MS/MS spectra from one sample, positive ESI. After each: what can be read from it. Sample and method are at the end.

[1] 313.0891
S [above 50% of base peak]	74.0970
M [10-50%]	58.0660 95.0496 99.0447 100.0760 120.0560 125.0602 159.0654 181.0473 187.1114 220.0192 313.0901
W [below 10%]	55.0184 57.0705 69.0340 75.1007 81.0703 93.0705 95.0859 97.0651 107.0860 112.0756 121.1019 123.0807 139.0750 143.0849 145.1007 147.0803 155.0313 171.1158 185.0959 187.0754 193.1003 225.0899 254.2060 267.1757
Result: Best ion formula, uncertain: C12H18NaO8+. Another ion of the same compound would help confirm this. Some main peaks are unassigned, so the spectrum may be mixed. RT 231 s.

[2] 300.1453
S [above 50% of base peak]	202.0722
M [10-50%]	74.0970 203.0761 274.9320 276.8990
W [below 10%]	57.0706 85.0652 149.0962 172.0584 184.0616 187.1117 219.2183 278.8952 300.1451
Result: Low-mass fragments fit 149.0962 C10H13O+, 85.0652 C5H9O+, 74.0970 C4H12N+. RT 232 s.

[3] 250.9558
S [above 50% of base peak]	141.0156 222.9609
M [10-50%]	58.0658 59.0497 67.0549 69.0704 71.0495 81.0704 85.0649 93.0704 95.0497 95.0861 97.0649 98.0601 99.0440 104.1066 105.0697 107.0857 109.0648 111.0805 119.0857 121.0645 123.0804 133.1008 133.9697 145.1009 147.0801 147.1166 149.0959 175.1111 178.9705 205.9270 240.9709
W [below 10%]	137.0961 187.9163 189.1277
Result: Neutral losses: CO to 222.9609. RT 233 s.

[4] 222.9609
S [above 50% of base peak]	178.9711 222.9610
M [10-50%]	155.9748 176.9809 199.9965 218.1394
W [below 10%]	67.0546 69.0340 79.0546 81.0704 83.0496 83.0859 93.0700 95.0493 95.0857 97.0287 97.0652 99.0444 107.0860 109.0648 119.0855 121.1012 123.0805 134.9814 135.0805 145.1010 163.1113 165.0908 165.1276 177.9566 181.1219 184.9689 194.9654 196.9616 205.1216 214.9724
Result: Neutral losses: CO2 to 178.9711. RT 233 s.

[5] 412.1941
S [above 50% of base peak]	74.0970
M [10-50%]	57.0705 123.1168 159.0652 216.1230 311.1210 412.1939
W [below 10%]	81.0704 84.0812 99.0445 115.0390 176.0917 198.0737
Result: Tentative formulas, best first: C18H31NNaO8+ (score 0.14, explains 63%). Low-mass fragments fit 123.1168 C9H15+, 115.0390 C5H7O3+, 99.0445 C5H7O2+, 84.0812 C5H10N+, 81.0704 C6H9+, 74.0970 C4H12N+. RT 233 s.

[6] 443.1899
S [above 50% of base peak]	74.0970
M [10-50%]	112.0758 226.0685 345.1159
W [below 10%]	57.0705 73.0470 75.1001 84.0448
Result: Low-mass fragments fit 112.0758 C6H10NO+, 84.0448 C4H6NO+, 74.0970 C4H12N+. RT 234 s.

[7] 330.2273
S [above 50% of base peak]	74.0970
M [10-50%]	70.0656 93.0699 [C7H9+] 95.0492 [C6H7O+] 99.0445 [C5H7O2+] 109.0647 [C7H9O+] 232.0817
W [below 10%]	57.0705 [C4H9+] 58.0658 69.0339 [C4H5O+] 69.0702 [C5H9+] 81.0703 [C6H9+] 83.0495 [C5H7O+] 85.0651 [C5H9O+] 97.0648 [C6H9O+] 99.0681 105.0697 [C8H9+] 107.0856 [C8H11+] 109.1013 [C8H13+] 111.0443 [C6H7O2+] 121.1008 [C9H13+] 133.1011 [C10H13+] 135.0800 [C9H11O+] 149.0951 151.0747 151.1113 [C10H15O+] 153.0910 [C9H13O2+] 157.1012 [C12H13+] 169.1221 [C10H17O2+] 181.0644 187.0748 187.1113 199.1124 [C14H15O+] 217.1077 [C10H17O5+] 268.8906 303.8861
Result: Best ion formula, uncertain: C17H32NO5+. (p = 0.80). RT 234 s.

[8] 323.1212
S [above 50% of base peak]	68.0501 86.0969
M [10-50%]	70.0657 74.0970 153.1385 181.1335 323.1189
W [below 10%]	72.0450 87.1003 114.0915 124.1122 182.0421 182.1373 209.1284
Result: Low-mass fragments fit 124.1122 C8H14N+, 114.0915 C6H12NO+, 86.0969 C5H12N+, 74.0970 C4H12N+, 70.0657 C4H8N+, 68.0501 C4H6N+. Commonly read as 86.0969 (leucine or isoleucine immonium), 70.0657 (proline immonium), though other structures fit. RT 235 s.

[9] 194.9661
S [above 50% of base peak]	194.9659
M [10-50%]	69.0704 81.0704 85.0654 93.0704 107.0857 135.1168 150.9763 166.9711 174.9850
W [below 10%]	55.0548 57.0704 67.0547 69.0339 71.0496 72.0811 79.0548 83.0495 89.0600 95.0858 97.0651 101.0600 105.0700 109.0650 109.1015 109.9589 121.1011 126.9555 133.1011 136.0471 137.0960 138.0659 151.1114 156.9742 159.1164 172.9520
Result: Neutral losses: CO to 166.9711, CO2 to 150.9763. RT 235 s.

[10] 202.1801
S [above 50% of base peak]	73.0290 [C3H5O2+] 156.1746 [C10H22N+ (loss of CH2O2)] 178.9693 202.1802 [C11H24NO2+ (precursor)]
M [10-50%]	57.0341 [C3H5O+] 57.0707 [C4H9+] 71.0860 [C5H11+] 78.9976 81.0702 [C6H9+] 97.0082 105.0697 [C8H9+ (loss of C3H15NO2)] 119.0851 128.9506 130.0076 145.1015 148.0186 156.9741 159.1164 179.9902 196.9321 198.0008
W [below 10%]	55.9351 90.0550 [C3H8NO2+] 120.0558 121.1009 [C9H13+ (loss of C2H11NO2)] 131.0859 133.1015 143.0852 157.1002 157.1783 163.0342 174.9846 176.9725 180.0120 180.0605 187.1104
Result: Ion formula C11H24NO2+; adduct and structure open. (p = 0.97). RT 239 s.
Chance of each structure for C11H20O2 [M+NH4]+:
  2-Ethylhexyl acrylate, C=CC(=O)OCC(CC)CCCC 30%
  Isooctyl acrylate, C=CC(=O)OCCCCCC(C)C 6%
  not listed 64%

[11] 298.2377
S [above 50% of base peak]	74.0970 [C4H12N+]
M [10-50%]	57.0706 [C4H9+] 276.8992
W [below 10%]	75.1001
Result: Ion C17H32NO3+, likely [M+H]+ of C17H31NO3; structure open. (p = 0.83). RT 240 s.

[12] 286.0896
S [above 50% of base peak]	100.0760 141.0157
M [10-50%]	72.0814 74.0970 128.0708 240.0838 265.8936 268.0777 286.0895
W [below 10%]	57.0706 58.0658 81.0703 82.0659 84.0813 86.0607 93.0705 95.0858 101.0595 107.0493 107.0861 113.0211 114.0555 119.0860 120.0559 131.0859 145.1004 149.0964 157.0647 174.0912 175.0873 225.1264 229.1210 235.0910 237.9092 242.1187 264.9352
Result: Low-mass fragments fit 128.0708 C6H10NO2+, 120.0559 C6H6N3+, 119.0860 C9H11+, 114.0555 C5H8NO2+, 107.0861 C8H11+, 100.0760 C5H10NO+, 95.0858 C7H11+, 93.0705 C7H9+, 86.0607 C4H8NO+, 81.0703 C6H9+, 74.0970 C4H12N+, 72.0814 C4H10N+. RT 240 s.

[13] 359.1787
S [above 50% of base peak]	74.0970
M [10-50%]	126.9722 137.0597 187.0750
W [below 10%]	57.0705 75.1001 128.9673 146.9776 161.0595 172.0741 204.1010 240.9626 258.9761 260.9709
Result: Tentative formulas, best first: C20H27N2O2S+ (score 0.21, explains 43%). Low-mass fragments fit 74.0970 C4H12N+, 57.0705 C4H9+. RT 241 s.

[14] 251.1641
S [above 50% of base peak]	110.0603 141.0156 150.0911 222.9609
M [10-50%]	55.0550 [C4H7+] 59.0499 [C3H7O+] 71.0496 [C4H7O+] 81.0704 [C6H9+] 91.0546 [C7H7+] 93.0703 [C7H9+] 95.0496 [C6H7O+] 95.0859 [C7H11+] 97.0652 [C6H9O+] 99.0444 [C5H7O2+] 104.1071 105.0702 [C8H9+] 107.0859 [C8H11+] 109.0650 [C7H9O+] 115.9592 119.0855 [C9H11+] 123.0806 [C8H11O+] 131.0854 [C10H11+] 133.1008 [C10H13+] 133.9702 148.0758 148.1120 149.0963 [C10H13O+] 150.1277 154.0864 175.1116 [C12H15O+ (loss of C3H8O2)] 176.1066 178.9713 191.1063 [C12H15O2+ (loss of C3H8O)] 192.1386 193.1223 [C12H17O2+ (loss of C3H6O)] 240.9715
Result: Best ion formula, uncertain: C15H23O3+. (p = 0.81). RT 241 s.

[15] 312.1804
S [above 50% of base peak]	74.0970 [C4H12N+]
M [10-50%]	93.0702 [C7H9+] 187.1120 [C13H15O+] 212.0893 252.1600 [C14H22NO3+ (loss of C2H4O2)]
W [below 10%]	55.0548 [C4H7+] 57.0704 [C4H9+] 69.0338 [C4H5O+] 73.0290 [C3H5O2+] 81.0703 [C6H9+] 84.0447 [C4H6NO+] 85.0649 [C5H9O+] 91.0545 [C7H7+] 95.0496 [C6H7O+] 95.0853 [C7H11+] 97.0648 [C6H9O+] 99.0441 [C5H7O2+] 105.0699 [C8H9+] 109.0649 [C7H9O+] 109.1009 [C8H13+] 111.0804 [C7H11O+] 121.0650 [C8H9O+] 133.1010 [C10H13+] 135.0798 147.0796 154.0857 [C8H12NO2+] 176.1063 213.0911 253.1606
Result: Best ion formula, uncertain: C16H26NO5+. (p = 0.84). RT 244 s.

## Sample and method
Source given for the study: environmental samples
Acquired on: Q Exactive HF
Preparation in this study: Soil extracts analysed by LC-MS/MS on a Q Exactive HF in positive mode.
Method: positive mode LC-MS/MS, Q Exactive HF
Material: forest soil
Setting: forest
Title: Tuebingen Forest Soil Meta-Metabolome
Tags: Soil, Meta-Metabolome
Accession: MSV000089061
